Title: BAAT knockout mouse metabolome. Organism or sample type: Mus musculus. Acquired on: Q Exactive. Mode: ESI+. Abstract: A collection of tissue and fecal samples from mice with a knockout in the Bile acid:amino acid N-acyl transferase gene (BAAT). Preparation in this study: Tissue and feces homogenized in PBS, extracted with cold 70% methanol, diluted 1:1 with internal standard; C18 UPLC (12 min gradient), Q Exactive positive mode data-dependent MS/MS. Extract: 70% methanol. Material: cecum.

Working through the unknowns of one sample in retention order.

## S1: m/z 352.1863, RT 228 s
60.045 <14%> C2H6NO+
70.065 <4%> C4H8N+
72.081 <13%> C4H10N+
86.096 <11%> C5H12N+
87.055 <20%> C3H7N2O+
106.065 <4%> C7H8N+
120.081 <100%> C8H10N+
123.055 <14%> C6H7N2O+
136.076 <5%> C8H10NO+
144.080 <14%> C10H10N+
162.091 <20%> C10H12NO+
207.113 <90%> C11H15N2O2+
235.107 <22%> C12H15N2O3+
Identity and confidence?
Likely Ser-Phe-Val, CC(C)C(NC(=O)C(Cc1ccccc1)NC(=O)C(N)CO)C(=O)O or a close isomer (C17H25N3O5, [M+H]+). (p = 0.73).
Chance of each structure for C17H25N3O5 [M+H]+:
Ser-Phe-Val, CC(C)C(NC(=O)C(Cc1ccccc1)NC(=O)C(N)CO)C(=O)O: 73%
Phe-Ser-Val, CC(C)C(NC(=O)C(CO)NC(=O)C(N)Cc1ccccc1)C(=O)O: 3%
something else: 24%

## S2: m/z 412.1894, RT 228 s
56.050 <30%> C3H6N+
61.011 <26%> C2H5S+
70.065 <18%> C4H8N+
72.081 <14%> C4H10N+
84.081 <4%> C5H10N+
86.096 <6%> C5H12N+
104.053 <51%> C4H10NS+
107.049 <5%> C7H7O+
119.049 <10%> C8H7O+
121.065 <18%> C8H9O+
136.076 <100%> C8H10NO+
146.060 <14%> C9H8NO+
148.076 <12%> C9H10NO+
174.091 <10%> C11H12NO+
197.129 <5%> C10H17N2O2+
222.094 <29%> C12H16NOS+
267.116 <90%> C13H19N2O2S+
281.149 <23%> C14H21N2O4+
295.111 <29%> C14H19N2O3S+
What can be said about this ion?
Likely Met-Tyr-Val, CSCCC(N)C(=O)NC(Cc1ccc(O)cc1)C(=O)NC(C(=O)O)C(C)C or a close isomer (C19H29N3O5S, [M+H]+). (p = 0.73).
Chance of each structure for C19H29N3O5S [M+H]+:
Met-Tyr-Val, CSCCC(N)C(=O)NC(Cc1ccc(O)cc1)C(=O)NC(C(=O)O)C(C)C: 73%
something else: 27%

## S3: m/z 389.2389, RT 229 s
60.044 <7%> C2H6NO+
70.065 <7%> C4H8N+
72.081 <24%> C4H10N+
86.096 <54%> C5H12N+
118.086 <5%> C5H12NO2+
122.060 <5%> C7H8NO+
126.055 <9%> C6H8NO2+
136.039 <21%> C7H6NO2+
143.118 <9%> C7H15N2O+
150.055 <13%> C8H8NO2+
152.070 <5%> C8H10NO2+
164.034 <76%> C8H6NO3+
173.128 <22%> C8H17N2O2+
178.050 <15%> C9H8NO3+
189.123 <13%> C8H17N2O3+
201.123 <15%> C9H17N2O3+
219.133 <4%> C9H19N2O4+
224.055 <100%>
272.160 <4%> C12H22N3O4+
Annotation?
Best ion formula, uncertain: C17H33N4O6+. (p = 0.69)

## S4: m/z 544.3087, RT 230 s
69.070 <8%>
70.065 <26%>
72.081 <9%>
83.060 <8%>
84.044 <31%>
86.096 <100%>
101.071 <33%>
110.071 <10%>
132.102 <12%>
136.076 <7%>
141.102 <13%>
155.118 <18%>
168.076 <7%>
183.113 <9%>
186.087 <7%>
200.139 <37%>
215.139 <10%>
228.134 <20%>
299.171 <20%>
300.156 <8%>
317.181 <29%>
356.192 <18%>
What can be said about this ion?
Fragments with one fitting formula: 168.076 C7H10N3O2+, 155.118 C8H15N2O+, 141.102 C7H13N2O+, 136.076 C8H10NO+, 132.102 C6H14NO2+, 110.071 C5H8N3+, 101.071 C4H9N2O+, 86.096 C5H12N+, 84.044 C4H6NO+, 83.060 C4H7N2+, 72.081 C4H10N+, 70.065 C4H8N+, 69.070 C5H9+.

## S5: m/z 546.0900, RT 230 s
57.034 <17%> C3H5O+
70.065 <98%>
72.081 <29%>
73.028 <32%> C3H5O2+
84.044 <20%>
84.081 <16%>
85.028 <49%> C4H5O2+
86.096 <100%>
97.028 <16%> C5H5O2+
101.071 <15%>
110.071 <22%>
115.039 <14%> C5H7O3+
116.071 <13%>
123.055 <35%>
136.076 <11%>
145.005 <11%> C6H6ClO2+
180.982 <38%> C6H7Cl2O2+
198.992 <28%> C6H9Cl2O3+
200.139 <11%>
213.123 <34%>
310.176 <54%>
313.024 <16%>
Which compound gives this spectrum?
Best ion formula, uncertain: C17H31Cl3NO12+. (p = 0.89)

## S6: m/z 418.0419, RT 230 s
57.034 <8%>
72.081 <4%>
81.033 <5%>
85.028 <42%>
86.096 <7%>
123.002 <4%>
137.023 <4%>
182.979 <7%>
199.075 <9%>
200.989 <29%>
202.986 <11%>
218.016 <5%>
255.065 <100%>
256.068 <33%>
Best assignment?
Fragments with one fitting formula: 86.096 C5H12N+, 85.028 C4H5O2+, 81.033 C5H5O+, 57.034 C3H5O+.

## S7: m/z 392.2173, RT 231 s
70.065 <100%> C4H8N+
86.096 <4%> C5H12N+
119.049 <5%> C8H7O+
136.076 <25%> C8H10NO+
229.154 <42%> C11H21N2O3+
233.128 <8%> C13H17N2O2+
261.123 <10%> C14H17N2O3+
392.217 <15%> C20H30N3O5+ precursor
Annotation?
[M+H]+ of C20H29N3O5; a weak lead is Tyr-Pro-Ile, CCC(C)C(NC(=O)C1CCCN1C(=O)C(N)Cc1ccc(O)cc1)C(=O)O or something close to it. (p = 0.53).
Chance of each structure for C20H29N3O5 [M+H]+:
Tyr-Pro-Ile, CCC(C)C(NC(=O)C1CCCN1C(=O)C(N)Cc1ccc(O)cc1)C(=O)O: 19%
Tyr-Pro-Leu, CC(C)CC(NC(=O)C1CCCN1C(=O)C(N)Cc1ccc(O)cc1)C(=O)O: 18%
something else: 63%

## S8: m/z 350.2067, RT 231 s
86.096 <49%> C5H12N+
120.081 <100%> C8H10N+
203.139 <5%> C9H19N2O3+
233.164 <38%> C14H21N2O+
261.159 <15%> C15H21N2O2+ (loss of C3H7NO2)
What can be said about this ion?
[M+H]+ of C18H27N3O4; a weak lead is Phe-Ile-Ala, CCC(C)C(NC(=O)C(N)Cc1ccccc1)C(=O)NC(C)C(=O)O or something close to it. (p = 0.52).
Chance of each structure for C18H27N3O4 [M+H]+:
Phe-Ile-Ala, CCC(C)C(NC(=O)C(N)Cc1ccccc1)C(=O)NC(C)C(=O)O: 6%
Leu-Phe-Ala, CC(C)CC(N)C(=O)NC(Cc1ccccc1)C(=O)NC(C)C(=O)O: 6%
Ile-Phe-Ala, CCC(C)C(N)C(=O)NC(Cc1ccccc1)C(=O)NC(C)C(=O)O: 4%
Phe-Ala-Ile, CCC(C)C(NC(=O)C(C)NC(=O)C(N)Cc1ccccc1)C(=O)O: 3%
something else: 81%

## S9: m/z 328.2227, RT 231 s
70.065 <100%> C4H8N+
72.081 <7%> C4H10N+
86.096 <21%> C5H12N+
116.071 <7%> C5H10NO2+
169.133 <11%> C9H17N2O+
183.149 <14%> C10H19N2O+
197.128 <9%> C10H17N2O2+
211.144 <13%> C11H19N2O2+
213.159 <8%> C11H21N2O2+
215.139 <6%> C10H19N2O3+
231.170 <5%> C11H23N2O3+ (loss of C5H7NO)
328.221 <12%> C16H30N3O4+ precursor
What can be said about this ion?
[M+H]+ of C16H29N3O4; a weak lead is CCC(C)C(NC(=O)C1CCCN1C(=O)C(N)C(C)C)C(=O)O or something close to it. (p = 0.52).
Chance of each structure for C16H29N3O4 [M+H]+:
Ile-Pro-Val, CCC(C)C(N)C(=O)N1CCCC1C(=O)NC(C(=O)O)C(C)C: 28%
Leu-Pro-Val, CC(C)CC(N)C(=O)N1CCCC1C(=O)NC(C(=O)O)C(C)C: 10%
CCC(C)C(NC(=O)C1CCCN1C(=O)C(N)C(C)C)C(=O)O: 3%
something else: 59%

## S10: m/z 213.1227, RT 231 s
70.065 <100%> C4H8N+
86.096 <5%> C5H12N+
116.070 <17%> C5H10NO2+ (loss of C5H7NO)
213.123 <28%> C10H17N2O3+ precursor
Best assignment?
[M+H]+ of C10H16N2O3; a weak lead is Pro-Pro, O=C(O)C1CCCN1C(=O)C1CCCN1 or something close to it. (p = 0.60).
Chance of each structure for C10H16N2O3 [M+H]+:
Pro-Pro, O=C(O)C1CCCN1C(=O)C1CCCN1: 60%
something else: 40%

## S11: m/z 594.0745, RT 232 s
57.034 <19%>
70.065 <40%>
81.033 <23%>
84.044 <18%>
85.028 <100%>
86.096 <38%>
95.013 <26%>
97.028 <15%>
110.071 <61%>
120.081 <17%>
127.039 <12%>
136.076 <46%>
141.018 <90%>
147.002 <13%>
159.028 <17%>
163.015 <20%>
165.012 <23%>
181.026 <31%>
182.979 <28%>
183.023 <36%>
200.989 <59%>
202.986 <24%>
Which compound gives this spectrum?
Fragments with one fitting formula: 141.018 C6H5O4+, 136.076 C8H10NO+, 127.039 C6H7O3+, 120.081 C8H10N+, 110.071 C5H8N3+, 97.028 C5H5O2+, 95.013 C5H3O2+, 86.096 C5H12N+, 85.028 C4H5O2+, 84.044 C4H6NO+, 81.033 C5H5O+, 70.065 C4H8N+, 57.034 C3H5O+.

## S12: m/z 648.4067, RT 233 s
70.065 <6%> C4H8N+
84.081 <31%> C5H10N+
86.096 <100%> C5H12N+
120.081 <54%> C8H10N+
129.102 <26%> C6H13N2O+
130.086 <13%> C6H12NO2+
147.113 <9%> C6H15N2O2+
186.123 <6%> C8H16N3O2+
187.107 <4%> C8H15N2O3+
191.118 <6%> C11H15N2O+
199.180 <29%> C11H23N2O+
204.134 <20%> C8H18N3O3+
219.113 <5%> C12H15N2O2+
227.175 <13%> C12H23N2O2+
275.171 <13%> C11H23N4O4+
422.238 <10%> C20H32N5O5+
648.406 <81%> C32H54N7O7+ precursor
What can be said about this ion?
[M+H]+ of C32H53N7O7; a weak lead is CCC(C)C(NC(=O)C(N)CC(C)C)C(=O)NC(Cc1ccccc1)C(=O)NC(C)C(=O)NCC(=O)NC(CCCCN)C(=O)O or something close to it. (p = 0.56).
Chance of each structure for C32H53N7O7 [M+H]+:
CCC(C)C(NC(=O)C(N)CC(C)C)C(=O)NC(Cc1ccccc1)C(=O)NC(C)C(=O)NCC(=O)NC(CCCCN)C(=O)O: 56%
something else: 44%

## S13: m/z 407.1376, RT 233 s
75.055 <4%> C2H7N2O+
106.065 <100%> C7H8N+
114.037 <4%> C5H8NS+
160.043 <5%> C6H10NO2S+
163.086 <58%> C9H11N2O+
191.081 <15%> C10H11N2O2+
350.116 <5%> C16H20N3O4S+ (loss of C2H3NO)
Which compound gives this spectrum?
[M+H]+ of C18H22N4O5S; a weak lead is CNC(=O)NC(C(=O)NC1C(=O)N2C1SC(C)(C)C2C(=O)O)c1ccccc1 or something close to it. Class: Peptidomimetics. (p = 0.52).
Chance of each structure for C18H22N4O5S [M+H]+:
CC1(C)SC2C(NC(=O)C(NC(=O)CN)c3ccccc3)C(=O)N2C1C(=O)O: 30%
CNC(=O)NC(C(=O)NC1C(=O)N2C1SC(C)(C)C2C(=O)O)c1ccccc1: 11%
something else: 59%

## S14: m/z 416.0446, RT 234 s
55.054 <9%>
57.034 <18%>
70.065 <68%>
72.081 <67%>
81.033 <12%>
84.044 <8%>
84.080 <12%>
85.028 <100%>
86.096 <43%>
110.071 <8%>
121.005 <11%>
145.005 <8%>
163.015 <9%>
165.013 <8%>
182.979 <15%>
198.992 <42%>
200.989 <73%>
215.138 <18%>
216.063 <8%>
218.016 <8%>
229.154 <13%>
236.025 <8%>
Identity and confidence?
Best ion formula, uncertain: C12H23Cl3NO8+. The selected precursor is its M+2 isotope peak. (p = 0.69)

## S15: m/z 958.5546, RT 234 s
55.054 <9%> C4H7+
72.081 <100%> C4H10N+
84.081 <21%> C5H10N+
86.096 <89%> C5H12N+
87.055 <5%> C3H7N2O+
129.102 <7%> C6H13N2O+
130.086 <9%> C6H12NO2+
140.143 <4%> C9H18N+
147.113 <9%> C6H15N2O2+
157.134 <6%> C8H17N2O+
159.077 <5%> C6H11N2O3+
159.112 <5%> C7H15N2O2+
184.071 <5%> C7H10N3O3+
185.165 <24%> C10H21N2O+
187.071 <6%> C7H11N2O4+
201.123 <5%> C9H17N2O3+
202.081 <6%> C7H12N3O4+
213.159 <14%> C11H21N2O2+
229.118 <13%> C10H17N2O4+
300.154 <10%> C13H22N3O5+
328.186 <17%> C15H26N3O5+
958.555 <45%> C42H76N11O14+ precursor
Annotation?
Best ion formula, uncertain: C42H76N11O14+. (p = 0.89)

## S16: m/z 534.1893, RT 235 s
70.065 <22%> C4H8N+
72.081 <69%> C4H10N+
84.044 <5%> C4H6NO+
84.081 <8%> C5H10N+
86.096 <23%> C5H12N+
91.054 <5%> C7H7+
104.053 <5%> C4H10NS+
104.107 <13%> C5H14NO+
112.112 <11%> C7H14N+
119.049 <12%> C8H7O+
120.081 <8%> C8H10N+
127.086 <7%> C6H11N2O+
129.138 <10%> C7H17N2+
146.165 <16%> C7H20N3+
147.044 <83%> C9H7O2+
184.073 <14%> C9H12O4+•
204.102 <58%> C12H14NO2+
275.175 <21%> C16H23N2O2+
292.202 <100%> C16H26N3O2+
388.153 <9%>
454.233 <6%> C25H32N3O5+ (loss of SO3)
534.194 <5%> C25H32N3O8S+ precursor
Annotation?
Likely formula C25H31N3O8S ([M+H]+, ion C25H32N3O8S+). (p = 0.82).
Chance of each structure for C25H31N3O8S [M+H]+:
O=C(C=Cc1ccc(O)cc1)NCCCCNCCCNC(=O)C=Cc1ccc(O)c(OS(=O)(=O)O)c1 (in silico): 12%
O=C(C=Cc1ccc(O)cc1)NCCCCNCCCNC(=O)C=Cc1ccc(OS(=O)(=O)O)c(O)c1 (in silico): 5%
something else: 83%

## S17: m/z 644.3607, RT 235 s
55.055 <8%> C4H7+
70.065 <35%> C4H8N+
72.081 <93%> C4H10N+
84.081 <6%> C5H10N+
86.096 <100%> C5H12N+
110.071 <6%> C5H8N3+
133.060 <10%> C4H9N2O3+
157.134 <7%> C8H17N2O+
159.076 <6%> C6H11N2O3+
185.129 <6%> C9H17N2O2+
185.165 <18%> C10H21N2O+
187.072 <7%>
213.160 <12%> C11H21N2O2+
229.118 <14%> C10H17N2O4+
300.155 <14%> C13H22N3O5+
328.186 <16%> C15H26N3O5+
371.228 <6%>
399.222 <26%>
413.239 <9%>
484.312 <7%>
512.306 <15%> C24H42N5O7+
644.360 <10%> C28H50N7O10+ precursor
Annotation?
Likely formula C28H49N7O10 ([M+H]+, ion C28H50N7O10+). (p = 0.88)

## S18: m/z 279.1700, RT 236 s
69.070 <11%> C5H9+
86.096 <100%> C5H12N+
120.081 <12%> C8H10N+
166.086 <4%> C9H12NO2+
279.170 <7%> C15H23N2O3+ precursor
Best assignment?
[M+H]+ of C15H22N2O3; a weak lead is H-Ile-Phe, CCC(C)C(N)C(=O)NC(Cc1ccccc1)C(=O)O or something close to it. (p = 0.53).
Chance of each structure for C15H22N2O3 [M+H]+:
H-Ile-Phe, CCC(C)C(N)C(=O)NC(Cc1ccccc1)C(=O)O: 15%
H-Leu-Phe-OH, CC(C)CC(N)C(=O)NC(Cc1ccccc1)C(=O)O: 4%
something else: 81%

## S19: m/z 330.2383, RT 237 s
55.054 <6%> C4H7+
72.081 <100%> C4H10N+
86.096 <61%> C5H12N+
171.149 <21%> C9H19N2O+
185.165 <35%> C10H21N2O+
199.144 <17%> C10H19N2O2+
213.159 <23%> C11H21N2O2+
What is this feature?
[M+H]+ of C16H31N3O4; a weak lead is Val-Val-Ile, CCC(C)C(NC(=O)C(NC(=O)C(N)C(C)C)C(C)C)C(=O)O or something close to it. Class: Polypeptides. (p = 0.53).
Chance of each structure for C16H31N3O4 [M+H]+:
Val-Val-Ile, CCC(C)C(NC(=O)C(NC(=O)C(N)C(C)C)C(C)C)C(=O)O: 21%
Val-Ile-Val, CCC(C)C(NC(=O)C(N)C(C)C)C(=O)NC(C(=O)O)C(C)C: 13%
something else: 66%

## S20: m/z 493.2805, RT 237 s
70.065 <13%> C4H8N+
72.081 <13%> C4H10N+
84.081 <14%> C5H10N+
85.028 <7%> C4H5O2+
86.096 <17%> C5H12N+
91.064 <5%>
98.096 <12%> C6H12N+
100.076 <8%> C5H10NO+
110.072 <6%> C5H8N3+
112.112 <11%> C7H14N+
113.071 <5%> C5H9N2O+
117.091 <6%> C6H13O2+
119.049 <32%> C8H7O+
120.057 <21%> C8H8O+•
120.081 <8%> C8H10N+
146.036 <8%> C9H6O2+•
155.118 <24%> C8H15N2O+
185.164 <5%> C10H21N2O+
251.070 <13%> C16H11O3+
265.085 <32%> C17H13O3+
464.256 <5%>
493.281 <100%> C28H37N4O4+ precursor
Annotation?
Likely formula C28H36N4O4 ([M+H]+, ion C28H37N4O4+). (p = 0.75).
Chance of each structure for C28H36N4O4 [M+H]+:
O=C1C2c3cc(ccc3OC2c2ccc(O)cc2)C2CC(O)=NCCCN1CCCCNCCCN2: 24%
O=C1CC2NCCCNCCCCN(CCCN1)C(=O)C=Cc1ccc(O)c(c1)Oc1ccc2cc1: 20%
O=C1CC2NCCCNCCCCN(CCCN1)C(=O)C1c3c(cccc32)OC1c1ccc(O)cc1: 6%
O=C1CC2NCCCCNCCCN(CCCN1)C(=O)C1c3cc2ccc3OC1c1ccc(O)cc1: 3%
something else: 47%

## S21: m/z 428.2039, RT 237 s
60.081 <13%> C3H10N+
70.065 <5%> C4H8N+
86.096 <49%> C5H12N+
104.107 <100%> C5H14NO+
125.000 <24%> C2H6O4P+
125.096 <4%> C8H13O+
184.073 <95%> C5H15NO4P+
410.193 <8%> C17H33NO8P+ (loss of H2O)
428.203 <44%> C17H35NO9P+ precursor
Which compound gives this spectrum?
Likely the lipid LPC 9:1;O2 (C17H34NO9P, [M+H]+). (p = 0.78)

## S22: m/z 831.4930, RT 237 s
60.044 <15%> C2H6NO+
60.056 <6%>
70.065 <28%> C4H8N+
74.060 <4%> C3H8NO+
84.044 <18%> C4H6NO+
86.096 <63%> C5H12N+
98.060 <6%> C5H8NO+
102.055 <36%> C4H8NO2+
112.087 <4%> C5H10N3+
116.070 <28%> C5H10NO2+
143.081 <7%> C6H11N2O2+
156.114 <5%> C7H14N3O+
158.092 <6%> C6H12N3O2+
161.092 <8%> C6H13N2O3+
171.076 <47%> C7H11N2O3+
175.119 <17%> C6H15N4O2+
189.087 <9%> C7H13N2O4+
199.180 <9%> C11H23N2O+
215.139 <7%> C10H19N2O3+
300.119 <24%>
318.128 <10%>
831.491 <100%> C36H67N10O12+ precursor
Identity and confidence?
Best ion formula, uncertain: C36H67N10O12+. (p = 0.52)
